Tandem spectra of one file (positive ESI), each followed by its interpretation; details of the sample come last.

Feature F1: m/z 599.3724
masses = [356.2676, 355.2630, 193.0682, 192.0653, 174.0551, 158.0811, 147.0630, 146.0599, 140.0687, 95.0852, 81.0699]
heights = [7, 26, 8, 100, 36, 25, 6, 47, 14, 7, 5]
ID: Ion formula probably C34H51N2O7+. Confidence 0.56. RT 5.0 min.
Annotated peaks: m/z 355.2630 C24H35O2+; m/z 192.0653 C10H10NO3+; m/z 174.0551 C10H8NO2+; m/z 158.0811 C7H12NO3+; m/z 146.0599 C9H8NO+; m/z 95.0852 C7H11+; m/z 81.0699 C6H9+
Structure candidates for C34H47NO7 [M+NH4]+, most likely first: CC(CCC(=O)O)C1CCC2C3C(O)CC4CC(OC(=O)CC5C(=O)Nc6ccccc65)CCC4(C)C3CC(O)C12C (in silico), p=0.17; not listed, p=0.83

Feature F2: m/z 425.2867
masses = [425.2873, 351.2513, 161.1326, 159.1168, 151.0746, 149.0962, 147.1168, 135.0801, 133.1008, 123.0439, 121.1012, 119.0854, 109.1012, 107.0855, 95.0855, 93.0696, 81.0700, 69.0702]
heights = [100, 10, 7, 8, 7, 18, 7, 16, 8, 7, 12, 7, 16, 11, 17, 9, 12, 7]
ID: Likely formula C22H42O6 ([M+Na]+, ion C22H42NaO6+). This ion alone may not settle the call. Confidence 0.71. RT 5.0 min.
Annotated peaks: m/z 425.2873 C22H42NaO6+ (precursor); m/z 161.1326 C12H17+; m/z 159.1168 C12H15+; m/z 151.0746 C9H11O2+; m/z 149.0962 C10H13O+; m/z 147.1168 C11H15+; m/z 135.0801 C9H11O+; m/z 133.1008 C10H13+; m/z 123.0439 C7H7O2+; m/z 119.0854 C9H11+; m/z 109.1012 C8H13+; m/z 107.0855 C8H11+; m/z 95.0855 C7H11+; m/z 93.0696 C7H9+; m/z 81.0700 C6H9+; m/z 69.0702 C5H9+

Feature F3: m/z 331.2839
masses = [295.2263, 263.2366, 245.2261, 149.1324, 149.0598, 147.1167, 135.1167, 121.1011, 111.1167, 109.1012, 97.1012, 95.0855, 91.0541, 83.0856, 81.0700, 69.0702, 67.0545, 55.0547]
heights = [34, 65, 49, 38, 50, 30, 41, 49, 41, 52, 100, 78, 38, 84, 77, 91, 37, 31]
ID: Tentatively methyl 10,18-dihydroxyoctadecanoate, COC(=O)CCCCCCCCC(O)CCCCCCCCO or a related isomer (C19H38O4, [M+H]+). Class: Fatty Acyls. Confidence 0.51. RT 5.0 min.
Annotated peaks: m/z 263.2366 C18H31O+ (loss of CH8O3); m/z 245.2261 C18H29+ (loss of CH10O4); m/z 149.1324 C11H17+; m/z 147.1167 C11H15+; m/z 135.1167 C10H15+; m/z 111.1167 C8H15+; m/z 109.1012 C8H13+; m/z 97.1012 C7H13+; m/z 95.0855 C7H11+; m/z 91.0541 C7H7+; m/z 83.0856 C6H11+; m/z 81.0700 C6H9+; m/z 69.0702 C5H9+; m/z 67.0545 C5H7+; m/z 55.0547 C4H7+
Structure candidates for C19H38O4 [M+H]+, most likely first: methyl 9,18-dihydroxyoctadecanoate, COC(=O)CCCCCCCC(O)CCCCCCCCCO, p=0.18; methyl 10,18-dihydroxyoctadecanoate, COC(=O)CCCCCCCCC(O)CCCCCCCCO, p=0.16; methyl 9,10-dihydroxyoctadecanoate, CCCCCCCCC(O)C(O)CCCCCCCC(=O)OC, p=0.04; not listed, p=0.62

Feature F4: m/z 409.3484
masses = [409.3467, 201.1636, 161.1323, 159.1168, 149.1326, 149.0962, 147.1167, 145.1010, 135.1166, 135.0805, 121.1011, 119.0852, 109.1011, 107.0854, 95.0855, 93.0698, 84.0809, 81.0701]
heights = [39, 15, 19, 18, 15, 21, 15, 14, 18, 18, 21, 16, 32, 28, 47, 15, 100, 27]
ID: By mass alone: 161.1323 C12H17+, 159.1168 C12H15+, 149.1326 C11H17+, 147.1167 C11H15+, 145.1010 C11H13+, 135.1166 C10H15+, 119.0852 C9H11+, 109.1011 C8H13+, 107.0854 C8H11+, 95.0855 C7H11+, 93.0698 C7H9+, 84.0809 C5H10N+, 81.0701 C6H9+. Often a marker: 84.0809 (lysine or pipecolate immonium); isomers are possible. Formula: undetermined. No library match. RT 5.0 min.

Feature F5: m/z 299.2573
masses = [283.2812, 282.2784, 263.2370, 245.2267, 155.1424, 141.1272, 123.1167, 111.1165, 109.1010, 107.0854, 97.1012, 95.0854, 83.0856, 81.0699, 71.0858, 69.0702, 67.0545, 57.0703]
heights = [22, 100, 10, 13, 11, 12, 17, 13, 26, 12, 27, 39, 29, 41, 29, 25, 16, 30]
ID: Likely formula C18H34O3 ([M+H]+, ion C18H35O3+). Class: Fatty Acyls. Confidence 0.82. RT 5.1 min.
Annotated peaks: m/z 263.2370 C18H31O+ (loss of 2 H2O); m/z 245.2267 C18H29+ (loss of 3 H2O); m/z 155.1424 C10H19O+; m/z 141.1272 C9H17O+; m/z 123.1167 C9H15+; m/z 111.1165 C8H15+; m/z 109.1010 C8H13+; m/z 107.0854 C8H11+; m/z 97.1012 C7H13+; m/z 95.0854 C7H11+; m/z 83.0856 C6H11+; m/z 81.0699 C6H9+; m/z 71.0858 C5H11+; m/z 69.0702 C5H9+; m/z 67.0545 C5H7+; m/z 57.0703 C4H9+
Structure candidates for C18H34O3 [M+H]+, most likely first: 9-Oxooctadecanoic acid, CCCCCCCCCC(=O)CCCCCCCC(=O)O, p=0.46; 10-Oxooctadecanoic acid, CCCCCCCCC(=O)CCCCCCCCC(=O)O, p=0.05; FA 18:1+1O, CCCCCCCCC1OC1CCCCCCCC(=O)O, p=0.04; not listed, p=0.45

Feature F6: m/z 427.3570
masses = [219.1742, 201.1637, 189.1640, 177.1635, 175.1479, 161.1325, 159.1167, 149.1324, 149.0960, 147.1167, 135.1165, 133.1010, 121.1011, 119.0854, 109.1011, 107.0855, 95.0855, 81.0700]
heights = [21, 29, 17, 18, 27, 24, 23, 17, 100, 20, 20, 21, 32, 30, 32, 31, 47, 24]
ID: The ion is C29H47O2+. This scan alone may not settle the call. Confidence 0.97. RT 5.1 min.
Annotated peaks: m/z 219.1742 C15H23O+; m/z 201.1637 C15H21+; m/z 189.1640 C14H21+; m/z 177.1635 C13H21+; m/z 175.1479 C13H19+; m/z 161.1325 C12H17+; m/z 159.1167 C12H15+; m/z 149.1324 C11H17+; m/z 149.0960 C10H13O+; m/z 147.1167 C11H15+; m/z 135.1165 C10H15+; m/z 133.1010 C10H13+; m/z 119.0854 C9H11+; m/z 109.1011 C8H13+; m/z 107.0855 C8H11+; m/z 95.0855 C7H11+; m/z 81.0700 C6H9+

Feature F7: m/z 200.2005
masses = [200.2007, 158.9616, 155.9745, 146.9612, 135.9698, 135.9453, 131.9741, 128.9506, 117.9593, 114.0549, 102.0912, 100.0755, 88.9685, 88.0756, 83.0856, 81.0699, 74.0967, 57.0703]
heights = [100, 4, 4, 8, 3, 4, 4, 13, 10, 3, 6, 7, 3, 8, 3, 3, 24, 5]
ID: Likely formula C12H25NO ([M+H]+, ion C12H26NO+). RT 5.1 min.

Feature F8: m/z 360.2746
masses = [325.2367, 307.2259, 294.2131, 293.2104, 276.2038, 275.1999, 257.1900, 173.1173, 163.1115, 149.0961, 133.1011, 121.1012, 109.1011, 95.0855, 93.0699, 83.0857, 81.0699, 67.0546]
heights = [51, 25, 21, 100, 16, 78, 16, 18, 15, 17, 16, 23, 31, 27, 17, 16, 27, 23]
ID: Tentatively the lipid FA 18:2;O3 methyl ester (C19H34O5, [M+NH4]+). Confidence 0.51. RT 5.1 min.
Annotated peaks: m/z 325.2367 C19H33O4+ (loss of H2O + NH3); m/z 307.2259 C19H31O3+ (loss of 2 H2O + NH3); m/z 293.2104 C18H29O3+ (loss of CH9NO2); m/z 275.1999 C18H27O2+ (loss of CH11NO3); m/z 257.1900 C18H25O+; m/z 173.1173 C9H17O3+; m/z 163.1115 C11H15O+; m/z 149.0961 C10H13O+; m/z 133.1011 C10H13+; m/z 109.1011 C8H13+; m/z 95.0855 C7H11+; m/z 93.0699 C7H9+; m/z 83.0857 C6H11+; m/z 81.0699 C6H9+; m/z 67.0546 C5H7+

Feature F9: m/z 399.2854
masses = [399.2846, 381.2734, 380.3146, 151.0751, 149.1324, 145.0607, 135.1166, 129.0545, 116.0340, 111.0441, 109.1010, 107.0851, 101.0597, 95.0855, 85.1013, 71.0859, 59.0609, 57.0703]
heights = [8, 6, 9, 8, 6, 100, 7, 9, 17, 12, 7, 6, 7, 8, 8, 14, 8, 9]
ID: Ion formula probably C21H39N2O5+. This ion alone may not settle the call. Confidence 0.88. RT 5.1 min.
Annotated peaks: m/z 399.2846 C21H39N2O5+ (precursor); m/z 381.2734 C21H37N2O4+ (loss of H2O); m/z 151.0751 C9H11O2+; m/z 149.1324 C11H17+; m/z 145.0607 C5H9N2O3+; m/z 135.1166 C10H15+; m/z 129.0545 C6H9O3+; m/z 116.0340 C4H6NO3+; m/z 111.0441 C6H7O2+; m/z 109.1010 C8H13+; m/z 107.0851 C8H11+; m/z 101.0597 C5H9O2+; m/z 95.0855 C7H11+; m/z 85.1013 C6H13+; m/z 71.0859 C5H11+; m/z 59.0609 C2H7N2+; m/z 57.0703 C4H9+

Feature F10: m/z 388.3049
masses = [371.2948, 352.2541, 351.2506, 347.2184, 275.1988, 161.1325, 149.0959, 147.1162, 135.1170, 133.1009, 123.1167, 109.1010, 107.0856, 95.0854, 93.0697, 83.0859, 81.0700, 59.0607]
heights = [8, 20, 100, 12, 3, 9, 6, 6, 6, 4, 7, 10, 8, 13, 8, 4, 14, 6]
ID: Ion formula probably C21H42NO5+. This ion alone may not settle the call. Some main peaks are unassigned, so the spectrum may be mixed. RT 5.1 min.

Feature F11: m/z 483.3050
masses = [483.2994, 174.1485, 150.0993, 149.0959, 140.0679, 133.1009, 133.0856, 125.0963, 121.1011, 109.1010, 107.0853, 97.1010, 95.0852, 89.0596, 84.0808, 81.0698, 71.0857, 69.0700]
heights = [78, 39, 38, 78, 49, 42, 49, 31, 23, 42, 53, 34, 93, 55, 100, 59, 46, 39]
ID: By mass alone: 133.1009 C10H13+, 109.1010 C8H13+, 107.0853 C8H11+, 97.1010 C7H13+, 95.0852 C7H11+, 89.0596 C4H9O2+, 84.0808 C5H10N+, 81.0698 C6H9+, 71.0857 C5H11+, 69.0700 C5H9+. Often a marker: 89.0596 (polyethylene glycol unit), 84.0808 (lysine or pipecolate immonium); isomers are possible. Candidate ion formulas, none certain: C25H43N2O7+ 0.19. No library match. RT 5.1 min.

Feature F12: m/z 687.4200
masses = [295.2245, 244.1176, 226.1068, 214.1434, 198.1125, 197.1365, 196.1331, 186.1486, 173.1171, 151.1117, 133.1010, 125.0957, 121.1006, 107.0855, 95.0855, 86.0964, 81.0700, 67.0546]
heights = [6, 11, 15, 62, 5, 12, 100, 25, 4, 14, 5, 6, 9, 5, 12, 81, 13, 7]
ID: Likely formula C33H55N3O11 ([M+NH4]+, ion C33H59N4O11+). Class: Peptidomimetics. Confidence 0.89. RT 5.1 min.
Annotated peaks: m/z 244.1176 C11H18NO5+; m/z 226.1068 C11H16NO4+; m/z 214.1434 C11H20NO3+; m/z 198.1125 C10H16NO3+; m/z 196.1331 C11H18NO2+; m/z 186.1486 C10H20NO2+; m/z 173.1171 C9H17O3+; m/z 151.1117 C10H15O+; m/z 133.1010 C10H13+; m/z 125.0957 C8H13O+; m/z 107.0855 C8H11+; m/z 95.0855 C7H11+; m/z 86.0964 C5H12N+; m/z 81.0700 C6H9+; m/z 67.0546 C5H7+
Structure candidates for C33H55N3O11 [M+NH4]+, most likely first: CC(C)C1OC(=O)C(C(C)C)N(C)C(=O)C(C(C)C)OC(=O)C(C(C)C(=O)O)N(C)C(=O)C(C(C)C)OC(=O)C(C(C)C)N(C)C1=O (in silico), p=0.20; CC(C)C1OC(=O)C(C(C)C)N(C)C(=O)C(C(C)C)OC(=O)C(C(C)C)N(C)C(=O)C(C(C)C(=O)O)OC(=O)C(C(C)C)N(C)C1=O (in silico), p=0.03; not listed, p=0.77

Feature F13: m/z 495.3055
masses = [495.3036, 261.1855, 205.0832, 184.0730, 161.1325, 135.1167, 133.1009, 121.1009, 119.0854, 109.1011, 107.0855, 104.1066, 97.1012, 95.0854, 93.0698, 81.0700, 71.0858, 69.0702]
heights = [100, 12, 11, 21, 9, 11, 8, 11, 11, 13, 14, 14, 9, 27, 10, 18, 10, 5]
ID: By mass alone: 161.1325 C12H17+, 135.1167 C10H15+, 133.1009 C10H13+, 119.0854 C9H11+, 109.1011 C8H13+, 107.0855 C8H11+, 104.1066 C5H14NO+, 97.1012 C7H13+, 95.0854 C7H11+, 93.0698 C7H9+, 81.0700 C6H9+, 71.0858 C5H11+, 69.0702 C5H9+. Often a marker: 104.1066 (choline); isomers are possible. Candidate ion formulas, none certain: C26H43N2O7+ 0.23. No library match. RT 5.1 min.

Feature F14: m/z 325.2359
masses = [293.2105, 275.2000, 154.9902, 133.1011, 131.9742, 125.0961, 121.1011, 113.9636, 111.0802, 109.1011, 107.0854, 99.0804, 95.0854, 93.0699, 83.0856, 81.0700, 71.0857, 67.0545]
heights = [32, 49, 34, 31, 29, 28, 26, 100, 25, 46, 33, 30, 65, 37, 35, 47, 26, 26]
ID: The ion is C19H33O4+. Confidence 0.99. RT 5.1 min.
Annotated peaks: m/z 293.2105 C18H29O3+ (loss of CH4O); m/z 275.2000 C18H27O2+ (loss of CH6O2); m/z 133.1011 C10H13+; m/z 125.0961 C8H13O+; m/z 111.0802 C7H11O+; m/z 109.1011 C8H13+; m/z 107.0854 C8H11+; m/z 99.0804 C6H11O+; m/z 95.0854 C7H11+; m/z 93.0699 C7H9+; m/z 83.0856 C6H11+; m/z 81.0700 C6H9+; m/z 71.0857 C5H11+; m/z 67.0545 C5H7+

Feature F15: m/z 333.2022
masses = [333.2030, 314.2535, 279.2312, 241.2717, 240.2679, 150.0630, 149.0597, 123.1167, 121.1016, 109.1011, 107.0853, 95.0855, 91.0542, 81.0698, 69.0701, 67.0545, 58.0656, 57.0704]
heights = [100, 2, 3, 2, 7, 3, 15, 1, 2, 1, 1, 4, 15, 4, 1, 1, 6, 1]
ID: Ion formula probably C18H30NaO4+. Confidence 0.58. RT 5.1 min.
Annotated peaks: m/z 333.2030 C18H30NaO4+ (precursor); m/z 149.0597 C9H9O2+; m/z 123.1167 C9H15+; m/z 109.1011 C8H13+; m/z 107.0853 C8H11+; m/z 95.0855 C7H11+; m/z 91.0542 C7H7+; m/z 81.0698 C6H9+; m/z 69.0701 C5H9+; m/z 67.0545 C5H7+; m/z 57.0704 C4H9+

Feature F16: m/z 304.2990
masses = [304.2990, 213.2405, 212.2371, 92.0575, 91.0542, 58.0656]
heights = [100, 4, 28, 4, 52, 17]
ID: Likely Benzododecinium, CCCCCCCCCCCC[N+](C)(C)Cc1ccccc1 or a close isomer (C21H38N, [M]+). Confidence 0.83. RT 5.1 min.
Annotated peaks: m/z 304.2990 C21H38N+ (precursor); m/z 212.2371 C14H30N+ (loss of C7H8); m/z 91.0542 C7H7+; m/z 58.0656 C3H8N+
Structure candidates for C21H38N [M]+, most likely first: Benzododecinium, CCCCCCCCCCCC[N+](C)(C)Cc1ccccc1, p=0.83; not listed, p=0.17

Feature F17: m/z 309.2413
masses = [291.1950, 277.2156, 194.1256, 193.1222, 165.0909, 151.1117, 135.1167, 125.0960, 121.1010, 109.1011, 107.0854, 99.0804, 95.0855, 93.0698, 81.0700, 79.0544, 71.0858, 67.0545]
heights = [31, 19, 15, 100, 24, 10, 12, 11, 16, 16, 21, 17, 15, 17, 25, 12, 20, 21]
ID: Tentatively the lipid FA 19:3;O (C19H32O3, [M+H]+). Confidence 0.55. RT 5.1 min.
Annotated peaks: m/z 277.2156 C18H29O2+ (loss of CH4O); m/z 193.1222 C12H17O2+; m/z 165.0909 C10H13O2+; m/z 151.1117 C10H15O+; m/z 135.1167 C10H15+; m/z 125.0960 C8H13O+; m/z 109.1011 C8H13+; m/z 107.0854 C8H11+; m/z 99.0804 C6H11O+; m/z 95.0855 C7H11+; m/z 93.0698 C7H9+; m/z 81.0700 C6H9+; m/z 79.0544 C6H7+; m/z 71.0858 C5H11+; m/z 67.0545 C5H7+

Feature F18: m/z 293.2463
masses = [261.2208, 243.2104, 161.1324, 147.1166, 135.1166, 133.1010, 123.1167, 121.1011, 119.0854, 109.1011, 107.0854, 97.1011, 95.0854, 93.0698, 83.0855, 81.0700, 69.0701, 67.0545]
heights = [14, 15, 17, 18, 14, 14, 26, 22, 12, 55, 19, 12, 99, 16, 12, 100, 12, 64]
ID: Tentatively the lipid FA 18:3 methyl ester (C19H32O2, [M+H]+). Confidence 0.58. RT 5.1 min.
Annotated peaks: m/z 261.2208 C18H29O+ (loss of CH4O); m/z 243.2104 C18H27+ (loss of CH6O2); m/z 161.1324 C12H17+; m/z 147.1166 C11H15+; m/z 135.1166 C10H15+; m/z 133.1010 C10H13+; m/z 123.1167 C9H15+; m/z 119.0854 C9H11+; m/z 109.1011 C8H13+; m/z 107.0854 C8H11+; m/z 97.1011 C7H13+; m/z 95.0854 C7H11+; m/z 93.0698 C7H9+; m/z 83.0855 C6H11+; m/z 81.0700 C6H9+; m/z 69.0701 C5H9+; m/z 67.0545 C5H7+

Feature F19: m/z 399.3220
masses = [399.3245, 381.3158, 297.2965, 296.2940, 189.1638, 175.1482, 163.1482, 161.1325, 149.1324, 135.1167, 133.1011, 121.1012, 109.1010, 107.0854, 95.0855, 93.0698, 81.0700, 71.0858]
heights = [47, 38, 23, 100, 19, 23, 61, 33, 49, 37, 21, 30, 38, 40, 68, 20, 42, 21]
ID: The ion is C27H43O2+. Confidence 1.00. RT 5.1 min.
Annotated peaks: m/z 399.3245 C27H43O2+ (precursor); m/z 381.3158 C27H41O+ (loss of H2O); m/z 189.1638 C14H21+; m/z 175.1482 C13H19+; m/z 163.1482 C12H19+; m/z 161.1325 C12H17+; m/z 149.1324 C11H17+; m/z 135.1167 C10H15+; m/z 133.1011 C10H13+; m/z 109.1010 C8H13+; m/z 107.0854 C8H11+; m/z 95.0855 C7H11+; m/z 93.0698 C7H9+; m/z 81.0700 C6H9+; m/z 71.0858 C5H11+

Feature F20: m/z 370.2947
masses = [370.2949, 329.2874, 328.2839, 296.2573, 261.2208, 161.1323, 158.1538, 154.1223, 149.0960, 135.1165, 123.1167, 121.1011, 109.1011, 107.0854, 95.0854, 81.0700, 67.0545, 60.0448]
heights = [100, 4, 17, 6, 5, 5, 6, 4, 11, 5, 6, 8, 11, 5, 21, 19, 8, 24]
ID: Ion formula probably C21H40NO4+. Confidence 0.57. RT 5.2 min.
Annotated peaks: m/z 370.2949 C21H40NO4+ (precursor); m/z 328.2839 C19H38NO3+ (loss of C2H2O); m/z 296.2573 C18H34NO2+ (loss of C3H6O2); m/z 261.2208 C18H29O+; m/z 161.1323 C12H17+; m/z 158.1538 C9H20NO+; m/z 154.1223 C9H16NO+; m/z 149.0960 C10H13O+; m/z 135.1165 C10H15+; m/z 123.1167 C9H15+; m/z 109.1011 C8H13+; m/z 107.0854 C8H11+; m/z 95.0854 C7H11+; m/z 81.0700 C6H9+; m/z 67.0545 C5H7+; m/z 60.0448 C2H6NO+

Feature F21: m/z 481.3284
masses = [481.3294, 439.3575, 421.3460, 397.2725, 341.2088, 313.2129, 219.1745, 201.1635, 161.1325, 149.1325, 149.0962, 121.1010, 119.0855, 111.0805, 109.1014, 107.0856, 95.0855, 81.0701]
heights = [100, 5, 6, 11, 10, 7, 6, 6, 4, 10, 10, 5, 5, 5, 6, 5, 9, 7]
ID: By mass alone: 161.1325 C12H17+, 149.1325 C11H17+, 119.0855 C9H11+, 109.1014 C8H13+, 107.0856 C8H11+, 95.0855 C7H11+, 81.0701 C6H9+. Candidate ion formulas, none certain: C24H50O7P+ 0.21; C31H45O4+ 0.13. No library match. RT 5.2 min.

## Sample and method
Sample origin: Mus musculus
Instrument: Q Exactive
Sample: material: feces; strain: C57BL/6N; method: C18 UHPLC, Q Exactive, positive mode
Project: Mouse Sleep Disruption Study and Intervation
